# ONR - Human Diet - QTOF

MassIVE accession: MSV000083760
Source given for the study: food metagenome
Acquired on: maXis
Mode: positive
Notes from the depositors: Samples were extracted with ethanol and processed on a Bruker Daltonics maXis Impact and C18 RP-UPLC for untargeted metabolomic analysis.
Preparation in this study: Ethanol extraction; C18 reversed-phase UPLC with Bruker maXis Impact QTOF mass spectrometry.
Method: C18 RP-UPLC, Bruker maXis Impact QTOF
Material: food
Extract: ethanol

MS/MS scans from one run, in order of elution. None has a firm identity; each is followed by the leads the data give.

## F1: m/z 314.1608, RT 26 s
121.0649 / 100 [C8H9O+]; 140.0708 / 29 [C7H10NO2+]; 86.0971 / 17 [C5H12N+]; 122.0670 / 11; 132.1019 / 10 [C6H14NO2+]; 296.1114 / 9; 136.0629 / 9; 150.0764 / 5 [C5H12NO4+]; 123.0453 / 5 [C7H7O2+]; 93.0705 / 5 [C7H9+]; 103.0537 / 4 [C8H7+]; 154.0983 / 4; 152.1082 / 3; 225.0981 / 3; 165.0532 / 3; 174.9939 / 3; 91.0558 / 3; 166.0842 / 3; 297.1223 / 3; 137.0782 / 2; 190.0878 / 2; 215.0168 / 2
Annotation?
Ion formula probably C15H24NO6+. A better scan would help confirm this. (p = 0.64).
Ranked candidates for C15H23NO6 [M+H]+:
CNCCc1ccc(OC2OC(CO)C(O)C(O)C2O)cc1 (in silico) (0.13)
none of these (0.87)

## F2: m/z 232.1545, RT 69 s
85.0291 / 100 [C4H5O2+]; 144.1039 / 21; 232.1547 / 13 [precursor]; 86.0319 / 12; 129.0779 / 10; 173.0785 / 9
Which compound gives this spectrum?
The ion is C11H22NO4+. A better scan would help confirm this. (p = 0.96)

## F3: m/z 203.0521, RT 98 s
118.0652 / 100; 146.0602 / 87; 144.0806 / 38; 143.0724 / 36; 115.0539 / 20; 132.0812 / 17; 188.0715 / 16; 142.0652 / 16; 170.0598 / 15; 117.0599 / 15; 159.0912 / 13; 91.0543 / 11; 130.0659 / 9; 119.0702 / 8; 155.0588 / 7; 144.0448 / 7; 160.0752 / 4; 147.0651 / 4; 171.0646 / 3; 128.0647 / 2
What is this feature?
By mass alone: 142.0652 C10H8N+, 130.0659 C9H8N+, 91.0543 C7H7+.

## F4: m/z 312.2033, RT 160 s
253.1559 / 100 [C13H21N2O3+ (loss of CH5N3)]; 163.1240 / 73 [C10H15N2+]; 217.1342 / 45 [C13H17N2O+ (loss of CH9N3O2)]; 235.1429 / 39 [C11H17N5O+•]; 312.2039 / 35 [precursor]; 260.1401 / 34; 175.1227 / 24 [C11H15N2+]; 205.1390 / 17; 254.1559 / 15; 162.1148 / 15 [C10H14N2+•]; 189.1392 / 15 [C12H17N2+]; 165.1036 / 13 [C9H13N2O+]; 259.1555 / 11 [C14H19N4O+ (loss of 2 H2O + NH3)]; 295.1786 / 10; 278.1483 / 10; 217.1081 / 10 [C11H13N4O+ (loss of C3H13NO2)]; 222.1703 / 9; 105.0340 / 9 [C7H5O+]; 294.1913 / 8; 218.0125 / 8; 218.1297 / 8 [C12H16N3O+ (loss of C2H10N2O2)]; 192.0312 / 8
Best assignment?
Ion formula probably C14H26N5O3+. (p = 0.59)

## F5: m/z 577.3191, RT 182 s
189.1240 / 100 [C8H17N2O3+]; 201.1239 / 99 [C9H17N2O3+]; 171.0766 / 94 [C7H11N2O3+]; 173.1285 / 78 [C8H17N2O2+]; 242.1142 / 75 [C10H16N3O4+]; 173.0921 / 67 [C7H13N2O3+]; 270.1453 / 61 [C12H20N3O4+]; 371.1920 / 55 [C15H31O10+]; 343.1603 / 53 [C13H27O10+]; 442.2289 / 52; 183.1135 / 48 [C9H15N2O2+]; 272.1245 / 45 [C11H18N3O5+]; 460.2399 / 39; 254.1136 / 36 [C11H16N3O4+]; 145.0971 / 35 [C6H13N2O2+]; 252.1340 / 35; 424.2221 / 33 [C21H32N2O7+•]; 161.0926 / 31 [C6H13N2O3+]; 189.0865 / 30; 290.1696 / 30; 377.2019 / 28; 361.1712 / 28
What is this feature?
Likely CC(NC(=O)C(NC(=O)C(CO)NC(=O)C(NC(=O)C(N)C(C)C)C(C)O)C(C)O)C(=O)NC(C(=O)O)C(C)C or a close isomer (C24H44N6O10, [M+H]+). Likely class: Carboxylic acids and derivatives. (p = 0.71).
Ranked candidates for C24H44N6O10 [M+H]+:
CC(NC(=O)C(NC(=O)C(CO)NC(=O)C(NC(=O)C(N)C(C)C)C(C)O)C(C)O)C(=O)NC(C(=O)O)C(C)C (0.71)
none of these (0.29)

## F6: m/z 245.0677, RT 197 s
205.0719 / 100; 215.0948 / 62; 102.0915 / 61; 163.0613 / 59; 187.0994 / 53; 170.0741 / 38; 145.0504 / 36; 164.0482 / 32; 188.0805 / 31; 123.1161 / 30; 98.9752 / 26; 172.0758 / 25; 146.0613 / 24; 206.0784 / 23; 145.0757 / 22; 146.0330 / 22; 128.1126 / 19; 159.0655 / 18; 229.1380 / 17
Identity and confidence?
By mass alone: 172.0758 C11H10NO+, 159.0655 C7H11O4+, 102.0915 C5H12NO+.

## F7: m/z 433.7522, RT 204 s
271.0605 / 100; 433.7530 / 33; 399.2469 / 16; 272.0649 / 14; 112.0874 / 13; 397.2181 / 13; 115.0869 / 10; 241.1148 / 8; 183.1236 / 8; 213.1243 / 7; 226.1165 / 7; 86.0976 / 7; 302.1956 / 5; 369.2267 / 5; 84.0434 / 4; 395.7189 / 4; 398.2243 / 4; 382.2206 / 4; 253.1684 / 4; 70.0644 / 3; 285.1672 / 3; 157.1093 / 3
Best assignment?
By mass alone: 115.0869 C5H11N2O+, 112.0874 C5H10N3+.

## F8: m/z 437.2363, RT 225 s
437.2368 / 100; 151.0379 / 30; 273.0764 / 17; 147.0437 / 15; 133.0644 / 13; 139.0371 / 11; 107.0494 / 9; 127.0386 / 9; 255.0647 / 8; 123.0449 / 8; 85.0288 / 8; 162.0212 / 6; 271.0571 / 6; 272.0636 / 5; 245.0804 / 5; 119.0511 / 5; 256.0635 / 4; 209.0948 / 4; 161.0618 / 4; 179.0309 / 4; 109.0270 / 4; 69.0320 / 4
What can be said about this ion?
By mass alone: 123.0449 C7H7O2+, 107.0494 C7H7O+, 85.0288 C4H5O2+.
